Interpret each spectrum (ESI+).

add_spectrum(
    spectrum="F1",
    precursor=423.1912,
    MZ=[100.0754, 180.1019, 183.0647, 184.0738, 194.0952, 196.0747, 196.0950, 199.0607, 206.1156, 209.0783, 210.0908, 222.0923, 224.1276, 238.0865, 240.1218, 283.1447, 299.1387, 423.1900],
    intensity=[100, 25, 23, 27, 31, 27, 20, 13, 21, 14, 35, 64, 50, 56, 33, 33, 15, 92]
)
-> Tentatively COc1cc(O)ccc1OCCNCC(O)COc1cccc2[nH]c3ccccc3c12 or a related isomer (C24H26N2O5, [M+H]+). tR 4.5 min.
Annotated peaks: 100.0754 = C5H10NO+; 183.0647 = C9H11O4+; 184.0738 = C12H10NO+; 194.0952 = C14H12N+; 196.0747 = C13H10NO+; 196.0950 = C10H14NO3+; 199.0607 = C12H9NO2+•; 206.1156 = C12H16NO2+; 210.0908 = C14H12NO+; 224.1276 = C12H18NO3+; 240.1218 = C12H18NO4+; 283.1447 = C22H19+; 423.1900 = C24H27N2O5+ precursor
Ranked candidates for C24H26N2O5 [M+H]+: COc1cc(O)ccc1OCCNCC(O)COc1cccc2[nH]c3ccccc3c12: 0.42; COc1ccc(O)cc1OCCNCC(O)COc1cccc2[nH]c3ccccc3c12: 0.21; COc1ccccc1OCCNCC(O)COc1ccc(O)c2[nH]c3ccccc3c12: 0.04; none of these: 0.33

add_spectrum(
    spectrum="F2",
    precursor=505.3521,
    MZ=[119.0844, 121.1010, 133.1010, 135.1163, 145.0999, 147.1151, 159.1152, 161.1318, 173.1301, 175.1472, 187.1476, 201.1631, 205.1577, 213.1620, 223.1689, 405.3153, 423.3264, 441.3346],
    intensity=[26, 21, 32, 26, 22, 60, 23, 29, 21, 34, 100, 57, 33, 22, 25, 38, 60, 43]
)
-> [M+H]+ of C30H48O6; probably Myrianthic acid, CC1CCC2(C(=O)O)CCC3(C)C(=CCC4C5(C)CC(O)C(O)C(C)(CO)C5CCC43C)C2C1(C)O or a near isomer. tR 6.2 min.
Annotated peaks: 119.0844 = C9H11+; 121.1010 = C9H13+; 133.1010 = C10H13+; 135.1163 = C10H15+; 145.0999 = C11H13+; 147.1151 = C11H15+; 159.1152 = C12H15+; 161.1318 = C12H17+; 175.1472 = C13H19+; 187.1476 = C14H19+; 201.1631 = C15H21+; 205.1577 = C14H21O+; 213.1620 = C16H21+; 441.3346 = C29H45O3+
Ranked candidates for C30H48O6 [M+H]+: 1,2,3,19-Tetrahydroxyurs-12-en-28-oic acid, CC1CCC2(C(=O)O)CCC3(C)C(=CCC4C5(C)C(O)C(O)C(O)C(C)(C)C5CCC43C)C2C1(C)O: 0.22; Myrianthic acid, CC1CCC2(C(=O)O)CCC3(C)C(=CCC4C5(C)CC(O)C(O)C(C)(CO)C5CCC43C)C2C1(C)O: 0.21; Roxburic acid, CC1CCC2(C(=O)O)CCC3(C)C(=CCC4C5(C)CC(O)C(O)C(C)(C)C5CC(O)C43C)C2C1(C)O: 0.04; none of these: 0.53

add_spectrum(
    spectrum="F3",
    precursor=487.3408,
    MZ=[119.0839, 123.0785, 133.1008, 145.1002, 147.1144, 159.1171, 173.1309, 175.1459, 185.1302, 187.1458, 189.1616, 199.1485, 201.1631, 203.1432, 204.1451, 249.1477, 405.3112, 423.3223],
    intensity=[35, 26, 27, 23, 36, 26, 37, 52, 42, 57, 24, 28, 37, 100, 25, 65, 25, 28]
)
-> Ion formula C30H47O5+; adduct and structure open. tR 6.2 min.

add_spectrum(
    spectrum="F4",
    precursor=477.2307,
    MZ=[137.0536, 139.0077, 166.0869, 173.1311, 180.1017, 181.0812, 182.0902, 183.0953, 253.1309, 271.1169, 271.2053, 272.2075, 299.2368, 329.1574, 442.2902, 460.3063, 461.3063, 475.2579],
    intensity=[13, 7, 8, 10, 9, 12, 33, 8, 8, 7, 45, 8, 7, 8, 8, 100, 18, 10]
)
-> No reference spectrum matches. No formula scored well. Small ions: 173.1311 C13H17+. tR 4.4 min.

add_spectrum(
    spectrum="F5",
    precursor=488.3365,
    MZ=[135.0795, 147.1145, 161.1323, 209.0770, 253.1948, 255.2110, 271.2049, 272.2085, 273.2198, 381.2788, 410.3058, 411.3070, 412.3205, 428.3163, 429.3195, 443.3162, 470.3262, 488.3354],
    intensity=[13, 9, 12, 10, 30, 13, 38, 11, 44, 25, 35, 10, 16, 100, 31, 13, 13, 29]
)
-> Ion formula C29H46NO5+; adduct and structure open. A better scan would help confirm this. tR 5.1 min.

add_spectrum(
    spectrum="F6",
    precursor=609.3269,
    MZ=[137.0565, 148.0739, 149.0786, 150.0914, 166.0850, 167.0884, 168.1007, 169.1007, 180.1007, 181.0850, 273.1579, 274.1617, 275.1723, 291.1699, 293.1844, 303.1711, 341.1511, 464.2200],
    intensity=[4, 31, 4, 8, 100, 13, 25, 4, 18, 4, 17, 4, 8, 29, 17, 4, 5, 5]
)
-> Likely formula C33H44N4O7 ([M+H]+, ion C33H45N4O7+). tR 5.3 min.
Annotated peaks: 148.0739 = C9H10NO+; 166.0850 = C9H12NO2+; 168.1007 = C9H14NO2+; 169.1007 = C13H13+; 180.1007 = C10H14NO2+; 273.1579 = C16H21N2O2+; 275.1723 = C16H23N2O2+; 291.1699 = C19H21N3+•; 293.1844 = C16H25N2O3+; 303.1711 = C22H23O+; 341.1511 = C24H21O2+; 464.2200 = C31H30NO3+
Ranked candidates for C33H44N4O7 [M+H]+: CCC1=C(C)C(Cc2[nH]c(Cc3[nH]c(CC4NC(=O)C(C)=C4CCO)c(C)c3CCC(=O)O)c(CCC(=O)O)c2C)NC1=O: 0.10; none of these: 0.90

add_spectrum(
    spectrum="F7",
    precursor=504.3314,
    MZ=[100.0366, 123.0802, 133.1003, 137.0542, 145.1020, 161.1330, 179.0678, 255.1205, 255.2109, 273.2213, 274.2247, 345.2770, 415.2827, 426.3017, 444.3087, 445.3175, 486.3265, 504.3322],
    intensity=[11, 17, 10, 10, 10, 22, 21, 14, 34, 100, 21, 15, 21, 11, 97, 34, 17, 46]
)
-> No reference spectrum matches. No formula scored well. Losses from the precursor: C2H4O2 to 444.3087. Small ions: 133.1003 C10H13+. tR 5.3 min.

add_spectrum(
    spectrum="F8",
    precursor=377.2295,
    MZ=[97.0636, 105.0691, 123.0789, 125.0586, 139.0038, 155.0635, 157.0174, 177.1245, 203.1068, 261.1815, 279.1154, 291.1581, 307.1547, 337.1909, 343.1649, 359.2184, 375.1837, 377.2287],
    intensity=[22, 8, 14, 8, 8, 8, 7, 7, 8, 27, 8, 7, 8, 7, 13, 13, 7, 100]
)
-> Best ion formula, uncertain: C20H34NaO5+. tR 5.0 min.

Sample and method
Organism listed for the study: Homo sapiens
Mass spectrometer: maXis
Extract: ethanol
Method: C18 RP-UHPLC, positive polarity, Bruker maXis Impact
Study: CIAO C18-LC-MS/MS Positive Polarity
Repository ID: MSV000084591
